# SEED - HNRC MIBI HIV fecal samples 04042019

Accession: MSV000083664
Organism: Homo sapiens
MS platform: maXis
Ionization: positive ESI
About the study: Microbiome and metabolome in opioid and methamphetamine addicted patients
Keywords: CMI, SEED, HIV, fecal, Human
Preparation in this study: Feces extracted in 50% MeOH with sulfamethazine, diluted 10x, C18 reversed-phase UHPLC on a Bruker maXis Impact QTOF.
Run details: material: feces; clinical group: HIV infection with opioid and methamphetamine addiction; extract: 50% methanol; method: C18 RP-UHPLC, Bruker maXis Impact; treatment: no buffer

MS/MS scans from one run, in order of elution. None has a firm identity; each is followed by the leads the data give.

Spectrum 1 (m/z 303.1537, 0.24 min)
strong (>30%): 213.121 [C10H17N2O3+ loss of C3H6O3] 303.153 [C13H23N2O6+ precursor]
medium (5-30%): 84.080 [C5H10N+] 123.090 [C7H11N2+] 130.085 [C6H12NO2+] 139.999 180.971 181.095 [C9H13N2O2+] 195.110 [C10H15N2O2+] 196.094 [C10H14NO3+] 197.094 214.123 215.097 301.145
ID: Ion formula probably C13H23N2O6+. Estimated probability 0.56.

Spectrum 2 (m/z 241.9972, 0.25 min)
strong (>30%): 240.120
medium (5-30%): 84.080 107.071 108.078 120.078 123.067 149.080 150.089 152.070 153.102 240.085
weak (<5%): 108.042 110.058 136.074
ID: Reads as inorganic or metal-containing ion. This scan alone may not settle the call. Estimated probability 0.78.

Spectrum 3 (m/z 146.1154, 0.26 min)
strong (>30%): 84.043 [C4H6NO+ loss of C3H10O] 84.079 [C5H10N+ loss of C2H6O2]
medium (5-30%): 83.048 [C5H7O+ loss of C2H9NO] 85.046 85.083 87.042 [C4H7O2+ loss of C3H9N] 98.095 [C6H12N+ loss of CH4O2] 100.109 101.058 [C5H9O2+ loss of C2H7N] 102.056 144.100 146.115 [C7H16NO2+ precursor]
weak (<5%): 99.097 128.106
ID: Ion formula probably C7H16NO2+. Estimated probability 0.90.

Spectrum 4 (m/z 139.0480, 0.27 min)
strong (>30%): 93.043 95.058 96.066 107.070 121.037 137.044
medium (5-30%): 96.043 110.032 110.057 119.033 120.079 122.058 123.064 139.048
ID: C6H7N2O2+; most likely C6H6N2O2 as [M+H]+. No structure assigned.

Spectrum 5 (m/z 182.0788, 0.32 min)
strong (>30%): 91.052 [C7H7+ benzyl/tropylium] 95.047 [C6H7O+ from *c1ccc(O)cc1] 119.047 [C8H7O+ loss of CH5NO2] 123.042 [C7H7O2+ loss of C2H5NO] 136.074 [C8H10NO+ tyrosine immonium]
medium (5-30%): 92.055 107.047 [C7H7O+ hydroxybenzyl] 107.071 118.063 [C8H8N+ loss of CH2O2 + H2O] 137.078 147.042 [C9H7O2+ loss of H2O + NH3] 180.099
weak (<5%): 77.037 [C6H5+ phenyl] 120.051
ID: Likely Tyrosine, NC(Cc1ccc(O)cc1)C(=O)O (C9H11NO3, [M+H]+). Class: Carboxylic acids and derivatives. Estimated probability 0.89.
Ranked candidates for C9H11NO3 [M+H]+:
0.89 Tyrosine, NC(Cc1ccc(O)cc1)C(=O)O
0.11 none of these

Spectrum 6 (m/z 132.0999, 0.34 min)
strong (>30%): 86.095 [C5H12N+ loss of CH2O2]
medium (5-30%): 69.069 [C5H9+ loss of CH5NO2] 87.097
weak (<5%): 70.073 78.035
ID: [M+H]+ of C6H13NO2; a weak lead is Leucine, CC(C)CC(N)C(=O)O or something close to it. Class: Carboxylic acids and derivatives. Estimated probability 0.55.
Ranked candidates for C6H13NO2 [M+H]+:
0.55 Leucine, CC(C)CC(N)C(=O)O
0.08 Isoleucine, CCC(C)C(N)C(=O)O
0.37 none of these

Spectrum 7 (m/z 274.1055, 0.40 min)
strong (>30%): 215.092 274.106 [C15H16NO4+ precursor]
medium (5-30%): 200.068 [C12H10NO2+ loss of C3H6O2] 216.097
weak (<5%): 83.048 84.081 128.069 [C6H10NO2+] 164.073 172.072 174.088 201.072 214.084 [C13H12NO2+ loss of C2H4O2] 230.080 230.115
ID: C15H16NO4+; most likely C15H15NO4 as [M+H]+. No structure assigned. Estimated probability 0.72.

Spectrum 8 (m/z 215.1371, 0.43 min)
strong (>30%): 70.064 [C4H8N+] 72.079 [C4H10N+] 116.068 [C5H10NO2+ loss of C5H9NO]
medium (5-30%): 95.050 123.045 125.068 146.095 168.057 168.135 170.152 172.070 198.073 198.088 200.068
ID: C10H19N2O3+; most likely C10H18N2O3 as [M+H]+. No structure assigned. Class: Carboxylic acids and derivatives. Estimated probability 0.74.

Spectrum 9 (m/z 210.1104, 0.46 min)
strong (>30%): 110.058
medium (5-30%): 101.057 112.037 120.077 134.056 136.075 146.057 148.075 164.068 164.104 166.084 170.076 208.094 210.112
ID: Ion formula probably C11H16NO3+. Much of the strong signal is not assigned to this ion.

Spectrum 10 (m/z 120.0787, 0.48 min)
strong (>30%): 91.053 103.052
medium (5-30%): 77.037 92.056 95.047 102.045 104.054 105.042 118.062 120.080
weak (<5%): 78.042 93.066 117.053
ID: Neutral losses: NH3 to 103.052. Fragments with one fitting formula: 77.037 C6H5+. No formula scored well. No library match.

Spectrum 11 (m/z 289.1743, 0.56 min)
strong (>30%): 126.089 [C7H12NO+] 144.100 [C7H14NO2+] 214.084 229.107
medium (5-30%): 98.095 [C6H12N+] 101.058 [C5H9O2+] 123.044 127.093 154.084 [C8H12NO2+] 186.090 [C12H12NO+] 215.087 230.080 230.112
weak (<5%): 86.095 [C5H12N+]
ID: C13H25N2O5+; most likely C13H24N2O5 as [M+H]+. No structure assigned. Class: Carboxylic acids and derivatives. Estimated probability 0.89.

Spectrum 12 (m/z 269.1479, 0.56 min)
strong (>30%): 169.095 [C8H13N2O2+] 269.148 [C13H21N2O4+ precursor]
medium (5-30%): 69.046 84.078 101.057 [C5H9O2+] 122.058 [C7H8NO+] 123.044 [C7H7O2+] 152.022 152.077 168.063 [C8H10NO3+] 169.066 207.110 [C11H15N2O2+ loss of C2H6O2] 209.127 [C11H17N2O2+ loss of C2H4O2] 250.104
ID: Ion formula probably C13H21N2O4+. This scan alone may not settle the call. Estimated probability 0.76.
Ranked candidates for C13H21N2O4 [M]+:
0.10 O=C(O)CCCCn1cc[n+](CCCCC(=O)O)c1 (in silico)
0.90 none of these

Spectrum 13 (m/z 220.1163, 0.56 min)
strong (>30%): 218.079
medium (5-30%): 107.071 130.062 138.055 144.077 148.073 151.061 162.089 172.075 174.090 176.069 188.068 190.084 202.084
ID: Ion formula probably C9H18NO5+. This scan alone may not settle the call.

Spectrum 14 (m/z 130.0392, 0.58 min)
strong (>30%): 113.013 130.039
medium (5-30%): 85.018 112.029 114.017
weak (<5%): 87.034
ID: Neutral losses: NH3 to 113.013, CH3NO to 85.018. Ranked ion formulas (unconfirmed): C7H4N3+, score 0.13. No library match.

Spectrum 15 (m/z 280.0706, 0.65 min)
strong (>30%): 136.074 [C8H10NO+]
medium (5-30%): 70.064 [C4H8N+] 91.053 [C7H7+] 116.068 [C5H10NO2+] 117.075 119.047 137.078 149.072 [C5H13N2OS+] 162.052 [C9H8NO2+] 176.102 190.083 [C9H13NNaO2+ loss of CH2N2OS] 195.114 236.042 278.139
ID: C10H15N3NaO3S+; most likely C10H15N3O3S as [M+Na]+. No structure assigned. Class: Benzene and substituted derivatives. Another ion of the same compound would help confirm this. Estimated probability 0.85.

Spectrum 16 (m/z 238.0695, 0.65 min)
strong (>30%): 164.069 [C9H10NO2+ loss of C2H2O3] 192.064 [C10H10NO3+ loss of CH2O2] 192.100
medium (5-30%): 108.042 [C6H6NO+] 120.079 [C8H10N+] 122.056 134.058 [C8H8NO+] 136.073 [C8H10NO+] 146.058 [C9H8NO+ loss of C2H4O4] 147.042 [C9H7O2+ loss of C2H5NO3] 148.074 [C9H10NO+ loss of C2H2O4] 150.054 [C8H8NO2+ loss of C3H4O3] 165.073 193.067
ID: C11H12NO5+; most likely C11H11NO5 as [M+H]+. No structure assigned. Estimated probability 0.92.

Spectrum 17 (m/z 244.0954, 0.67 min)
strong (>30%): 108.042 123.043 [C7H7O2+] 244.095 [C14H14NO3+ precursor]
medium (5-30%): 98.095 109.047 122.059 [C7H8NO+] 124.045 152.068 [C8H10NO2+ loss of C6H4O]
weak (<5%): 84.043 [C4H6NO+] 84.080 116.069 134.058 [C8H8NO+] 216.102 228.102
ID: C14H14NO3+; most likely C14H13NO3 as [M+H]+. No structure assigned. Estimated probability 0.78.

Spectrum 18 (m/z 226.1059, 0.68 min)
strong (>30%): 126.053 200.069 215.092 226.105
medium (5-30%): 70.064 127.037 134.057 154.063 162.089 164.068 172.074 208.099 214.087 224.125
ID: Ion formula C11H16NO4+; adduct and structure open. This scan alone may not settle the call.

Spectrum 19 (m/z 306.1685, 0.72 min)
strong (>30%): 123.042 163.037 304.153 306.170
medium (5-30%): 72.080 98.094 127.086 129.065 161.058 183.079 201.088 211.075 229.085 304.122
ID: Fragments with one fitting formula: 72.080 C4H10N+. No formula scored well. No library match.

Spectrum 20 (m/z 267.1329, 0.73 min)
strong (>30%): 165.100 [C9H13N2O+] 265.152
medium (5-30%): 96.044 [C5H6NO+] 123.091 [C7H11N2+] 140.069 [C7H10NO2+] 152.078 161.061 162.088 166.097 176.140 205.093 248.121 251.107 267.134 [C13H19N2O4+ precursor]
ID: Ion formula probably C13H19N2O4+. Another ion of the same compound would help confirm this. Estimated probability 0.73.

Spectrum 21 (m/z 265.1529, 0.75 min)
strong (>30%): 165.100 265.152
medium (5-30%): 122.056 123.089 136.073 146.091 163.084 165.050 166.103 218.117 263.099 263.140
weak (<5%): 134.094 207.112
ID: Ranked ion formulas (unconfirmed): C14H21N2O3+, score 0.70. Under C14H21N2O3+: main product ions: 218.117 C13H16NO2+, 207.112 C11H15N2O2+, 165.100 C9H13N2O+, 163.084 C9H11N2O+, 134.094 C9H12N+, 123.089 C7H11N2+. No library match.

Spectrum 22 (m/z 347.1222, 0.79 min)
strong (>30%): 167.079 [C8H11N2O2+]
medium (5-30%): 139.084 [C7H11N2O+] 168.082 230.118 258.109 [C15H16NO3+ loss of C2H3NO3] 345.148
weak (<5%): 139.045 149.081 150.050 163.037 [C9H7O3+] 240.100 247.139 256.098 275.133
ID: C17H19N2O6+; most likely C17H18N2O6 as [M+H]+. No structure assigned. Estimated probability 0.83.

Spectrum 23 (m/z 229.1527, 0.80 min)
strong (>30%): 72.079 [C4H10N+] 86.095 [C5H12N+] 116.068 [C5H10NO2+]
medium (5-30%): 70.063 [C4H8N+] 95.048 [C6H7O+] 120.079 [C8H10N+] 126.052 127.056 147.041 158.090 183.031 186.089 200.069 215.094
ID: C11H21N2O3+; most likely C11H20N2O3 as [M+H]+. No structure assigned. Class: Carboxylic acids and derivatives. Estimated probability 0.77.
Ranked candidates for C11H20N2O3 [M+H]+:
0.15 Leucylproline, CC(C)CC(N)C(=O)N1CCCC1C(=O)O
0.13 H-Ile-Pro-OH, CCC(C)C(N)C(=O)N1CCCC1C(=O)O
0.72 none of these

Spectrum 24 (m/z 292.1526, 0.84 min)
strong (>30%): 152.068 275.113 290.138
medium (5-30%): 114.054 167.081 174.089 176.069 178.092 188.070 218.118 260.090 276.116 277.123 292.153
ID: Ion formula probably C16H22NO4+.

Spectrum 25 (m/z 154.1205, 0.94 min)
strong (>30%): 91.052 [C7H7+ loss of C2H9NO] 93.068 95.084 [C7H11+ loss of C2H5NO] 119.083 [C9H11+ loss of H2O + NH3] 136.110 [C9H14N+ loss of H2O] 137.094 [C9H13O+ loss of NH3] 154.120 [C9H16NO+ precursor]
medium (5-30%): 65.038 [C5H5+ loss of C4H11NO] 67.053 [C5H7+ loss of C4H9NO] 79.053 [C6H7+ loss of C3H9NO] 80.047 [C5H6N+ loss of C4H10O] 81.068 [C6H9+ loss of C3H7NO] 109.099 [C8H13+ loss of CH3NO] 110.094 [C7H12N+ loss of C2H4O]
ID: [M+H-H2O]+ of C9H17NO2; best candidate, uncertain: gabapentin, NCC1(CC(=O)O)CCCCC1. Estimated probability 0.68.
Ranked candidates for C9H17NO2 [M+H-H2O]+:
0.68 gabapentin, NCC1(CC(=O)O)CCCCC1
0.32 none of these

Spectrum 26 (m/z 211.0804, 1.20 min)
strong (>30%): 126.064 [C5H8N3O+ loss of C3H3NO2] 139.036 154.059 [C6H8N3O2+ loss of C2H3NO] 196.057 211.080 [C8H11N4O3+ precursor]
medium (5-30%): 83.059 [C4H7N2+] 84.956 85.038 [C3H5N2O+] 96.043 [C5H6NO+] 125.058 151.056 152.067 153.053 183.088
ID: [M+H]+ of C8H10N4O3; a weak lead is 1,3,7-trimethyluric acid, Cn1c(=O)c2c(nc(O)n2C)n(C)c1=O or something close to it. Class: Imidazopyrimidines. Estimated probability 0.70.
Ranked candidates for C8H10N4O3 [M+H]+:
0.31 1,3,7-trimethyluric acid, Cn1c(=O)c2c(nc(O)n2C)n(C)c1=O
0.09 1,7,9-trimethyl-3H-purine-2,6,8-trione, Cn1c(=O)[nH]c2c(c1=O)n(C)c(=O)n2C
0.06 1,3,9-trimethyluric acid, Cn1c(=O)c2[nH]c(=O)n(C)c2n(C)c1=O
0.04 8-methoxy-3,7-dimethylpurine-2,6-dione, COc1nc2c(c(O)nc(=O)n2C)n1C (in silico)
0.04 2-methoxy-1,7-dimethyl-9H-purine-6,8-dione, COc1nc2nc(O)n(C)c2c(=O)n1C (in silico)
0.46 none of these

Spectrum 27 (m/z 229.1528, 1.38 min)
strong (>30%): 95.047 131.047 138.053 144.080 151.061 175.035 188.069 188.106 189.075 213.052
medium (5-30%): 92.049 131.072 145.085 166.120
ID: No formula scored well. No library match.

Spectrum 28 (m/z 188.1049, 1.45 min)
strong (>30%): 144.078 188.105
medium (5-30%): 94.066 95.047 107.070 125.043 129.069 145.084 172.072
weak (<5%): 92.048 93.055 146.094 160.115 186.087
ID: Fragments with one fitting formula: 129.069 C10H9+, 92.048 C6H6N+. No formula scored well. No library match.

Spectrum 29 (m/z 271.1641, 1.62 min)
strong (>30%): 271.163 [C13H23N2O4+ precursor]
medium (5-30%): 94.061 98.094 108.078 126.089 [C7H12NO+] 136.074 [C8H10NO+] 137.058 [C8H9O2+] 154.086 [C8H12NO2+] 171.110 [C8H15N2O2+]
weak (<5%): 114.090 [C6H12NO+] 144.082 172.115
ID: Ion formula probably C13H23N2O4+. This scan alone may not settle the call. Estimated probability 0.80.
